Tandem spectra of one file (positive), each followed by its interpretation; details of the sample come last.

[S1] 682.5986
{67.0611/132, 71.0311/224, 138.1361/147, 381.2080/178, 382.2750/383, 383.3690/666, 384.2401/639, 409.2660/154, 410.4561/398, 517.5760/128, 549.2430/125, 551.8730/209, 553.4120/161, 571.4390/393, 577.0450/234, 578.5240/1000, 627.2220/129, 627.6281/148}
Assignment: Best ion formula, uncertain: C41H80NO6+. Much of the strong signal is not assigned to this ion. Eluted at 33.8 min.

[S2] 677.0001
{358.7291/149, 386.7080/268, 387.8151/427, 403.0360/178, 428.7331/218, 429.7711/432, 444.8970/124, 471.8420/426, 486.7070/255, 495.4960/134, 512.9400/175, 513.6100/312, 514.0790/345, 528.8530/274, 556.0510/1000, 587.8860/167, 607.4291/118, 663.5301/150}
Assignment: Reads as inorganic or metal-containing ion. Eluted at 33.8 min.

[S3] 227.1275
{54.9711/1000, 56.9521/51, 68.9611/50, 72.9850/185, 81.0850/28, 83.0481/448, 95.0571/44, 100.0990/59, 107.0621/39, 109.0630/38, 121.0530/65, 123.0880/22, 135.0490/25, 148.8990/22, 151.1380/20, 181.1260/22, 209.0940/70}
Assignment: The ion is C12H19O4+. This scan alone may not settle the call. Much of the strong signal is not assigned to this ion. Eluted at 33.8 min.

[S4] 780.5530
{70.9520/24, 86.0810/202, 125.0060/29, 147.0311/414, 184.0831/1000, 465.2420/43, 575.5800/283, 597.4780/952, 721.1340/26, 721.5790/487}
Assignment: Best ion formula, uncertain: C44H79NO8P+. This scan alone may not settle the call. Eluted at 33.8 min.

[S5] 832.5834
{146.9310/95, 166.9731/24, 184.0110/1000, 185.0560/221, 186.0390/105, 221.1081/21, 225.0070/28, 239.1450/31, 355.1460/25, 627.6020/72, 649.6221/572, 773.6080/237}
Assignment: Best ion formula, uncertain: C48H83NO8P+. This scan alone may not settle the call. Much of the strong signal is not assigned to this ion. Eluted at 33.8 min.

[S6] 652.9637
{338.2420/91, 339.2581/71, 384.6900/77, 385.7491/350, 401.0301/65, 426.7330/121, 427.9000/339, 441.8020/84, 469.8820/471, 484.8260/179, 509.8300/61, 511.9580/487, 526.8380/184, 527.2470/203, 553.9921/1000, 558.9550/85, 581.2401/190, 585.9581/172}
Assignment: Reads as inorganic or metal-containing ion. Eluted at 33.8 min.

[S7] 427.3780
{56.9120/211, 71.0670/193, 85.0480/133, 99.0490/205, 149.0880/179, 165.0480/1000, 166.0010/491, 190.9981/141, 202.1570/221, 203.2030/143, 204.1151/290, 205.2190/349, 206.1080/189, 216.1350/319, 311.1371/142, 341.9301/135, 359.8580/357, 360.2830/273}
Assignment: Best ion formula, uncertain: C26H51O4+. This scan alone may not settle the call. Much of the strong signal is not assigned to this ion. Eluted at 33.8 min.

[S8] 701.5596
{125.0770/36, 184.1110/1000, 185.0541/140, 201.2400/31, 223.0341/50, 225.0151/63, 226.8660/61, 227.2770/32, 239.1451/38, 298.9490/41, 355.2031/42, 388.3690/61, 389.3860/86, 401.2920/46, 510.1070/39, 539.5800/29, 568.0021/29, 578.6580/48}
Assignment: Tentatively the lipid SM 34:2;O2 (C39H77N2O6P, [M+H]+). Eluted at 33.8 min.
Annotated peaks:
- 184.1110 C13H14N+
- 355.2031 C19H32O4P+
- 401.2920 C21H42N2O3P+

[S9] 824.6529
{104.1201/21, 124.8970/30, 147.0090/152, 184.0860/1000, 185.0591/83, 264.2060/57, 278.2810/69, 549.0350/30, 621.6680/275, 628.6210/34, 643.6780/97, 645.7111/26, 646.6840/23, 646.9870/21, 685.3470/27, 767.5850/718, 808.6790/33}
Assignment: Best ion formula, uncertain: C48H91NO7P+. This scan alone may not settle the call. Eluted at 33.8 min.

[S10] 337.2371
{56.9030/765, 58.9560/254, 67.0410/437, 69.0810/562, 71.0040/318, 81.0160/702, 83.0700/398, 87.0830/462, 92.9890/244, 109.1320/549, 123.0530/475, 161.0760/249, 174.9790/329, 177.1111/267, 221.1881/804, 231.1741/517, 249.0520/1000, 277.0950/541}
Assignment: Best ion formula, uncertain: C20H33O4+. Much of the strong signal is not assigned to this ion. Eluted at 33.8 min.

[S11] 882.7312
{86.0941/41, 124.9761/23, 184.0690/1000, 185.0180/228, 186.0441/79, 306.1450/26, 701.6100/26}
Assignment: The ion is C52H101NO7P+. Eluted at 33.8 min.

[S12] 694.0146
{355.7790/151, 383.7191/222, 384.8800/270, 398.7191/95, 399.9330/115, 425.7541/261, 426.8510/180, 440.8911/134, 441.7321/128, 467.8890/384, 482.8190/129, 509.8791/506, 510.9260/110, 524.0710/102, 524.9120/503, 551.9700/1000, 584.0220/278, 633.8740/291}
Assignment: Reads as inorganic or metal-containing ion. Eluted at 33.8 min.

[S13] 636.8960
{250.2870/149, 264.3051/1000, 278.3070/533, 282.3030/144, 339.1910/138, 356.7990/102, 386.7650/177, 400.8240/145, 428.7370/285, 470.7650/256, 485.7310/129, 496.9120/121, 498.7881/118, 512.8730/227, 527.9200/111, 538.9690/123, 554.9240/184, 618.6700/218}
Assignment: Reads as inorganic or metal-containing ion. Eluted at 33.8 min.

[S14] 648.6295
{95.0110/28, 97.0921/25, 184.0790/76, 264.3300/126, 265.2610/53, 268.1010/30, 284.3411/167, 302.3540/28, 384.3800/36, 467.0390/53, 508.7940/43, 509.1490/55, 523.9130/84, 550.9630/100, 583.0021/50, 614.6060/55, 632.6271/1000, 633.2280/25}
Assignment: The ion is C42H82NO3+. This scan alone may not settle the call. Much of the strong signal is not assigned to this ion. Eluted at 33.8 min.

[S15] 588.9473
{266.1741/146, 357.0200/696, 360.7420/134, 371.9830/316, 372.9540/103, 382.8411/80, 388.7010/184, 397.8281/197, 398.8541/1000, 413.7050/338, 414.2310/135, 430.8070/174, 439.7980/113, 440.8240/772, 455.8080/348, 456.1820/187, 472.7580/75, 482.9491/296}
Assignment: Reads as inorganic or metal-containing ion. Eluted at 33.8 min.

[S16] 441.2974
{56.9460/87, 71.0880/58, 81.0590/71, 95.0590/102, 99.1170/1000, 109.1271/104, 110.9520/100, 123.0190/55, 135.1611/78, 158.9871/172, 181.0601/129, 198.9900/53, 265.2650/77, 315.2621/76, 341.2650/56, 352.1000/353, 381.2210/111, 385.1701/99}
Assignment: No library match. No confident formula. Eluted at 33.8 min.

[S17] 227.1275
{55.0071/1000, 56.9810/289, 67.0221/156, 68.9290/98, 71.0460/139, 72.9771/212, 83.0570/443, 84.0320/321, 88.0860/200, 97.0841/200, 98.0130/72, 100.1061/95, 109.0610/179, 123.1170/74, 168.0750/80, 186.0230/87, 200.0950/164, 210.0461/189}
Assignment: The ion is C12H19O4+. This scan alone may not settle the call. Much of the strong signal is not assigned to this ion. Eluted at 33.8 min.

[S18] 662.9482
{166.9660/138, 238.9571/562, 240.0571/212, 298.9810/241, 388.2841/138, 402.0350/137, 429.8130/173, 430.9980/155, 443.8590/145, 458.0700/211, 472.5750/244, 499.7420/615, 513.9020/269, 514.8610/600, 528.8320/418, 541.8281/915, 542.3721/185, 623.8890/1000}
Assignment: Reads as inorganic or metal-containing ion. This scan alone may not settle the call. Eluted at 33.8 min.

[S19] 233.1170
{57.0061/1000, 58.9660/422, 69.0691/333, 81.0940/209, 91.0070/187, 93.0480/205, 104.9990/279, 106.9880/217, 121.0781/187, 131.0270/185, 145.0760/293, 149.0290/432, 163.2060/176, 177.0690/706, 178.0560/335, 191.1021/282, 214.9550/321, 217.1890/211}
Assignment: Best ion formula, uncertain: C14H17O3+. Much of the strong signal is not assigned to this ion. Eluted at 33.8 min.

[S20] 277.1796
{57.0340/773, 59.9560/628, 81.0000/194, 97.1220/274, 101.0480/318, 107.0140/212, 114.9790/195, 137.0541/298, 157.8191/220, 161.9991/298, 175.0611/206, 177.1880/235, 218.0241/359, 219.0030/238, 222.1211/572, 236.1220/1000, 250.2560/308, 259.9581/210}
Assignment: The ion is C17H25O3+. Another ion of the same compound would help confirm this. Much of the strong signal is not assigned to this ion. Eluted at 33.9 min.

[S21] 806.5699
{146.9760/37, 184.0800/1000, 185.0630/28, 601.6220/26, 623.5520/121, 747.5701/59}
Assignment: Best ion formula, uncertain: C46H81NO8P+. This scan alone may not settle the call. Eluted at 33.9 min.

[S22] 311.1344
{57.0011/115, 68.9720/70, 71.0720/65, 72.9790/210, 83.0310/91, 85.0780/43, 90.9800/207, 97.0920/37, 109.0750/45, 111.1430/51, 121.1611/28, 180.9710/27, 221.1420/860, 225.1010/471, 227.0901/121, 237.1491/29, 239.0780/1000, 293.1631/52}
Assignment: Reads as siloxane background ion. This scan alone may not settle the call. Eluted at 33.9 min.

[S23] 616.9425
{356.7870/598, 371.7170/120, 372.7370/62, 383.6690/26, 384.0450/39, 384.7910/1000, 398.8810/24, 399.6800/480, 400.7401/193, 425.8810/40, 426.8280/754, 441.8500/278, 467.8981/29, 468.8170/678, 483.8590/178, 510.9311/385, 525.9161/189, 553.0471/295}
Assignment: Reads as inorganic or metal-containing ion. Eluted at 33.9 min.

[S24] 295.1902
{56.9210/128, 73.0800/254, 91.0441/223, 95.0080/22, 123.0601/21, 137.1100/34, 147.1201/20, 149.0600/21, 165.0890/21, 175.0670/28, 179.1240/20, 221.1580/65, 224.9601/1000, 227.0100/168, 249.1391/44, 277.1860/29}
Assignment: Reads as siloxane background ion. This scan alone may not settle the call. Eluted at 33.9 min.

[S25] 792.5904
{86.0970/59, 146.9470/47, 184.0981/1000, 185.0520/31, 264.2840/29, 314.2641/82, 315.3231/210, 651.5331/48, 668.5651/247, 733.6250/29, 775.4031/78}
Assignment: Best ion formula, uncertain: C46H83NO7P+. Eluted at 33.9 min.

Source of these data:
Sample origin: Homo sapiens
Mass spectrometer: Orbitrap Eclipse
Preparation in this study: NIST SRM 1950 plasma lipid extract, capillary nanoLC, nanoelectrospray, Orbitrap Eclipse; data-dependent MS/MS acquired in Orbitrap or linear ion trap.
Method: MS/MS in quadrupole linear ion trap
Material: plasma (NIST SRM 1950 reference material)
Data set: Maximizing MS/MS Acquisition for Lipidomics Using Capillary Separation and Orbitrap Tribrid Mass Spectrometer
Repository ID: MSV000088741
